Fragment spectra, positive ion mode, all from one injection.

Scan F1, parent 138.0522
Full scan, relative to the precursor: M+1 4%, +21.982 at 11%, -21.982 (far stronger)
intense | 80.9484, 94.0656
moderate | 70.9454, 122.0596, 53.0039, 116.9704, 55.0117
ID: The ion is C5H9NNaO2+. This ion alone may not settle the call. tR 79 s. CE 30.

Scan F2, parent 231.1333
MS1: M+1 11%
intense | 116.0709 [C5H10NO2+]
moderate | 70.0662 [C4H8N+ pyrrolinium (proline/pyrrolidine immonium)], 142.9484
faint | 124.9372, 117.0748, 212.9551, 120.0662, 188.9246
ID: Likely Proline, O=C(O)C1CCCN1 (C5H9NO2, [2M+H]+). Class: Carboxylic acids and derivatives. This ion alone may not settle the call. tR 79 s. CE 30.

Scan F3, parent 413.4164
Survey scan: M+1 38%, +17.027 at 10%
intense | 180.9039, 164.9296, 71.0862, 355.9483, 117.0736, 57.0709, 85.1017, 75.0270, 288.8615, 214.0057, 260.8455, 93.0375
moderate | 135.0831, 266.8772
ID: Small ions: 85.1017 C6H13+, 71.0862 C5H11+. tR 79 s. CE 30.

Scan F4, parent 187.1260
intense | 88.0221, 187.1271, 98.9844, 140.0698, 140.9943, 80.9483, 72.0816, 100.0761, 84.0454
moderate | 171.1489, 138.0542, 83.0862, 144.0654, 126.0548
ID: Small ions: 83.0862 C6H11+. tR 79 s. CE 30.

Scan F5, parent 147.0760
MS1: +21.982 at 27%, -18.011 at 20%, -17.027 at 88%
intense | 84.0453 [C4H6NO+], 130.0506 [C5H8NO3+], 102.0550 [C4H8NO2+], 87.0449 [C4H7O2+]
moderate | 60.0817 [C3H10N+], 72.0817 [C4H10N+], 115.8542
ID: Likely Glutamine, NC(=O)CCC(N)C(=O)O (C5H10N2O3, [M+H]+). Class: Carboxylic acids and derivatives. tR 80 s. CE 30.
Possible structures for C5H10N2O3 [M+H]+ (probability): Glutamine, NC(=O)CCC(N)C(=O)O 89%; other 11%

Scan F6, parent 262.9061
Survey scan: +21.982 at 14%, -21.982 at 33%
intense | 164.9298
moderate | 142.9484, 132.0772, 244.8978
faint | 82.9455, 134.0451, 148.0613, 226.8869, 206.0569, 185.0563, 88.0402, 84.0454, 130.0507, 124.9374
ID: Reads as inorganic or metal-containing ion. tR 80 s. CE 30.

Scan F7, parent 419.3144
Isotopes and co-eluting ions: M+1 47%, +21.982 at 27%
intense | 71.0863 [C5H11+], 149.0231 [C8H5O3+], 85.1017 [C6H13+], 57.0709 [C4H9+]
moderate | 180.9041, 244.8690, 304.8335, 80.9483, 322.8426, 164.9296, 116.0707, 122.0710, 244.0785, 82.9455
ID: Likely formula C26H42O4 ([M+H]+, ion C26H43O4+). Class: Benzene and substituted derivatives. This scan alone may not settle the call. tR 80 s. CE 30.
Possible structures for C26H42O4 [M+H]+ (probability): Maxacalcitol, C=C1C(=CC=C2CCCC3(C)C2CCC3C(C)OCCC(C)(C)O)CC(O)CC1O 21%; Diisononyl phthalate, CC(C)CCCCCCOC(=O)c1ccccc1C(=O)OCCCCCCC(C)C 8%; bis(4,5-dimethylheptyl) benzene-1,2-dicarboxylate, CCC(C)C(C)CCCOC(=O)c1ccccc1C(=O)OCCCC(C)C(C)CC 5%; Octyl decyl phthalate, CCCCCCCCCCOC(=O)c1ccccc1C(=O)OCCCCCCCC 4%; Bis(3,5,5-trimethylhexyl) phthalate, CC(CCOC(=O)c1ccccc1C(=O)OCCC(C)CC(C)(C)C)CC(C)(C)C 3%; other 59%

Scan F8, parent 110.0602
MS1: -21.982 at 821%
intense | 110.0609 [C6H8NO+ precursor], 82.0663 [C5H8N+], 83.0610
moderate | 72.8982, 55.0551 [C4H7+], 65.0394 [C5H5+], 53.0397 [C4H5+], 52.0133
ID: Likely formula C6H7NO ([M+H]+, ion C6H8NO+). This scan alone may not settle the call. tR 80 s. CE 30.
Possible structures for C6H7NO [M+H]+ (probability): 3-Hydroxy-2-methylpyridine, Cc1ncccc1O 11%; 5-ethenyl-1,3-dihydropyrrol-2-one, C=CC1=CCC(=O)N1 6%; other 83%

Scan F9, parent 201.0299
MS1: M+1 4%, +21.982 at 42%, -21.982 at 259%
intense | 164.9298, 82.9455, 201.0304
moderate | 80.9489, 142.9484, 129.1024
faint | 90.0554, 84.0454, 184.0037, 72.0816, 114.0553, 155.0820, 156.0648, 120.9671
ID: The ion is C5H10N2NaO3S+. This ion alone may not settle the call. Much of the strong signal is not assigned to this ion. tR 81 s. CE 30.

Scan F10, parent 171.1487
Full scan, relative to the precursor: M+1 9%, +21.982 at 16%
intense | 171.1492 [C9H19N2O+ precursor], 89.0716 [C3H9N2O+]
moderate | 72.0451 [C3H6NO+], 98.9845
faint | 83.0861 [C6H11+], 124.9997, 152.0322, 93.0577, 92.0505 [C6H6N+], 69.0706, 112.8961, 55.0551, 153.0345, 124.0874
ID: [M+H]+ of C9H18N2O; best candidate, uncertain: 3-Cyclohexyl-1,1-dimethylurea, CN(C)C(=O)NC1CCCCC1. tR 81 s. CE 30.
Possible structures for C9H18N2O [M+H]+ (probability): 3-Cyclohexyl-1,1-dimethylurea, CN(C)C(=O)NC1CCCCC1 64%; other 36%

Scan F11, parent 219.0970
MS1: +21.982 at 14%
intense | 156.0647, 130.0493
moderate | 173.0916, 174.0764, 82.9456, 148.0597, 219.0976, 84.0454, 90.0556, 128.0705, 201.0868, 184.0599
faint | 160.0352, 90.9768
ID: The ion is C8H15N2O5+. This scan alone may not settle the call. tR 81 s. CE 30.

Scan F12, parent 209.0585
intense | 60.0451 [C2H6NO+], 80.9488, 82.9454
moderate | 122.0273 [C3H8NO2S+], 90.0554 [C3H8NO2+], 191.0501 [C6H11N2O3S+], 120.9956 [C3H5O3S+], 132.0120 [C4H6NO2S+]
faint | 90.9775, 162.0217 [C5H8NO3S+], 69.9613, 150.9987, 164.0372, 163.0546
ID: Tentatively Ser-Cys, NC(CO)C(=O)NC(CS)C(=O)O or a related isomer (C6H12N2O4S, [M+H]+). Class: Carboxylic acids and derivatives. tR 82 s. CE 30.
Possible structures for C6H12N2O4S [M+H]+ (probability): Ser-Cys, NC(CO)C(=O)NC(CS)C(=O)O 64%; other 36%

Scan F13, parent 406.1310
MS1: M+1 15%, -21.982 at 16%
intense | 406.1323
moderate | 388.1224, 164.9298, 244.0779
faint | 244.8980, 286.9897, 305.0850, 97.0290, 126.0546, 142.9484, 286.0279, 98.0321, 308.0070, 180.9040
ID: Likely Gal.beta.1-4GlcNAc, CC(=O)NC1C(O)OC(CO)C(OC2OC(CO)C(O)C(O)C2O)C1O or a close isomer (C14H25NO11, [M+Na]+). tR 82 s. CE 30.

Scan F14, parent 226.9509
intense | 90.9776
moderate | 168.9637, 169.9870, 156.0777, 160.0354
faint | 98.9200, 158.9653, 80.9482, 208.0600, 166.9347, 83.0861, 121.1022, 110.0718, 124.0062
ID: Reads as inorganic or metal-containing ion. tR 82 s. CE 30.

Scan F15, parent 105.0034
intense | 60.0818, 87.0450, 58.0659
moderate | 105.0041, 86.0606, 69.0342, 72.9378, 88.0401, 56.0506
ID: Unknown. tR 83 s. CE 30.

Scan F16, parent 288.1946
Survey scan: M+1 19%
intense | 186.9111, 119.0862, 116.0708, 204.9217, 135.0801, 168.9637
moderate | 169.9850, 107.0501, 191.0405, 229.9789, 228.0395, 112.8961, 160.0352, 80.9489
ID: Best ion formula, uncertain: C18H26NO2+. Much of the strong signal is not assigned to this ion. tR 83 s. CE 30.

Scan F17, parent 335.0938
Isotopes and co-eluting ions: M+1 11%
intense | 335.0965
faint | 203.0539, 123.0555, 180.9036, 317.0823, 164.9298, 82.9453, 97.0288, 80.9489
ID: The ion is C11H20NaO10+. This scan alone may not settle the call. tR 83 s. CE 30.

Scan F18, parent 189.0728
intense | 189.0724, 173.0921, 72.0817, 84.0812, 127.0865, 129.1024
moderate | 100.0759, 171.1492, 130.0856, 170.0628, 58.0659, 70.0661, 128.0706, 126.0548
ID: Unknown. tR 84 s. CE 30.

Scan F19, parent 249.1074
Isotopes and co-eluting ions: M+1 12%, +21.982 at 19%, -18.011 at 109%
intense | 74.0608 [C3H8NO+], 148.0597
moderate | 102.0551 [C4H8NO2+], 130.0493 [C5H8NO3+], 249.1098 [C9H17N2O6+ precursor], 231.0977 [C9H15N2O5+], 84.0453 [C4H6NO+], 56.0503 [C3H6N+], 170.0438, 97.0291 [C5H5O2+], 69.8913, 58.0659 [C3H8N+], 142.9485, 136.0623
ID: Tentatively Thr-Glu, CC(O)C(N)C(=O)NC(CCC(=O)O)C(=O)O or a related isomer (C9H16N2O6, [M+H]+). tR 84 s. CE 30.
Possible structures for C9H16N2O6 [M+H]+ (probability): Thr-Glu, CC(O)C(N)C(=O)NC(CCC(=O)O)C(=O)O 70%; other 30%

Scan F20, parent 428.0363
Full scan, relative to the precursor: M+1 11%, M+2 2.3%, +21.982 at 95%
intense | 136.0622 [C5H6N5+]
moderate | 348.0689
faint | 97.0289, 137.0670, 330.0576
ID: [M+H]+ of C10H15N5O10P2; best candidate, uncertain: Adenosine 5'-diphosphate, Nc1ncnc2c1ncn2C1OC(COP(=O)(O)OP(=O)(O)O)C(O)C1O. Class: Purine nucleotides. tR 84 s. CE 30.
Possible structures for C10H15N5O10P2 [M+H]+ (probability): Adenosine 5'-diphosphate, Nc1ncnc2c1ncn2C1OC(COP(=O)(O)OP(=O)(O)O)C(O)C1O 69%; Adenosine 3',5'-diphosphate, Nc1ncnc2c1ncn2C1OC(COP(=O)(O)O)C(OP(=O)(O)O)C1O 5%; other 26%

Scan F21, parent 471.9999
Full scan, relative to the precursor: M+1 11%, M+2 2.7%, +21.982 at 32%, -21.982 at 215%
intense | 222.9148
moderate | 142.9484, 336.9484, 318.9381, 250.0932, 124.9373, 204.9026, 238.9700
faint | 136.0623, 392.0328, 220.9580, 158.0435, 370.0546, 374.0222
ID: Reads as inorganic or metal-containing ion. tR 84 s. CE 30.

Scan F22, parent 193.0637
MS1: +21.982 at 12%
intense | 76.0224 [C2H6NS+], 90.0555 [C3H8NO2+], 130.0325 [C5H8NOS+]
moderate | 176.0383 [C6H10NO3S+], 146.0271 [C5H8NO2S+], 158.0268 [C6H8NO2S+], 148.0428 [C5H10NO2S+], 193.0652 [C6H13N2O3S+ precursor], 58.9959 [C2H3S+], 147.0586 [C5H11N2OS+]
faint | 100.0217, 102.0375, 86.9904, 88.0401
ID: Tentatively Cysteinyl-Alanine, CC(NC(=O)C(N)CS)C(=O)O or a related isomer (C6H12N2O3S, [M+H]+). Class: Carboxylic acids and derivatives. tR 85 s. CE 30.
Possible structures for C6H12N2O3S [M+H]+ (probability): Cysteinyl-Alanine, CC(NC(=O)C(N)CS)C(=O)O 53%; other 47%

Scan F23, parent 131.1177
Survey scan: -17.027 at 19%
intense | 114.0919 [C6H12NO+], 90.0554, 72.0816 [C4H10N+], 84.0453
moderate | 131.1175 [C6H15N2O+ precursor]
faint | 115.0951, 85.0481, 79.9104
ID: Best ion formula, uncertain: C6H15N2O+. This spectrum alone may not be enough to confirm it. tR 85 s. CE 30.
Possible structures for C6H14N2O [M+H]+ (probability): N-acetylputrescine, CC(=O)NCCCCN 44%; other 56%

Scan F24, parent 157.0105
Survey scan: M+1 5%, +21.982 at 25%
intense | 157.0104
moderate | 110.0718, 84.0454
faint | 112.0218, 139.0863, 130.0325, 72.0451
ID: No annotation. tR 86 s. CE 30.

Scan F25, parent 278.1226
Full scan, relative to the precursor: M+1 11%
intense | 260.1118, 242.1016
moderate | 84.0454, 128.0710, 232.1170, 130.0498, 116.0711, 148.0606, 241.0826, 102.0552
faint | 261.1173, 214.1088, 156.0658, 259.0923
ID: Best ion formula, uncertain: C11H20NO7+. This spectrum alone may not be enough to confirm it. tR 86 s. CE 30.

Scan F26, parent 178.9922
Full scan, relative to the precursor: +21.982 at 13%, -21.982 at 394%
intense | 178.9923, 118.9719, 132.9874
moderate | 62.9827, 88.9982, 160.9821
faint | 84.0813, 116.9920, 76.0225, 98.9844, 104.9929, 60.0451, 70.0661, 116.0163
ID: Neutral losses: H2O to 160.9821, CH2O2 to 132.9874, C2H4O2 to 118.9719. tR 86 s. CE 30.

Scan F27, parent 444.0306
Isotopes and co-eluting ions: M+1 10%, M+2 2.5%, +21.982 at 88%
intense | 152.0570 [C5H6N5O+]
moderate | 97.0290 [C5H5O2+]
faint | 153.0611
ID: Tentatively Guanosine diphosphate, Nc1nc(=O)c2ncn(C3OC(COP(=O)(O)OP(=O)(O)O)C(O)C3O)c2[nH]1 or a related isomer (C10H15N5O11P2, [M+H]+). Class: Purine nucleotides. tR 86 s. CE 30.
Possible structures for C10H15N5O11P2 [M+H]+ (probability): Guanosine diphosphate, Nc1nc(=O)c2ncn(C3OC(COP(=O)(O)OP(=O)(O)O)C(O)C3O)c2[nH]1 40%; N=C1c2ncn(C3OC(COP(=O)(O)OP(=O)(O)O)C(O)C3O)c2NC2ON12 4%; other 56%

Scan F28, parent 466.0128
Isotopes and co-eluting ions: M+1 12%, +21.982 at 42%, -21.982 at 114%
intense | 200.9330, 174.0394, 216.9876 [C5H7NaO6P+]
moderate | 296.9527, 97.0290 [C5H5O2+], 198.9755 [C2H4N2O7P+], 250.0937 [C10H12N5O3+]
faint | 152.0571, 119.0100, 256.9808, 314.9621, 369.0034, 368.0231, 134.9850
ID: The ion is C10H15N5NaO11P2+. Class: Purine nucleotides. tR 86 s. CE 30.

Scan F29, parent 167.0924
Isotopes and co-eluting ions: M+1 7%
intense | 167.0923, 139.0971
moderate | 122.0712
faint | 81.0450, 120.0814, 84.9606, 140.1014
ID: Best ion formula, uncertain: C7H11N4O+. This spectrum alone may not be enough to confirm it. tR 87 s. CE 30.

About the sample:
Source: Homo sapiens
Instrument: Agilent 6545 QTOF
Sample: genotype: control (empty vector); extract: 80% methanol; strain: MDA-MB-231; material: breast cancer cells; chromatography: Reversed phase; Agilent InfityLab Poroshell 120 SB-C18 (100 x 2.1mm, 2.7um)
Study: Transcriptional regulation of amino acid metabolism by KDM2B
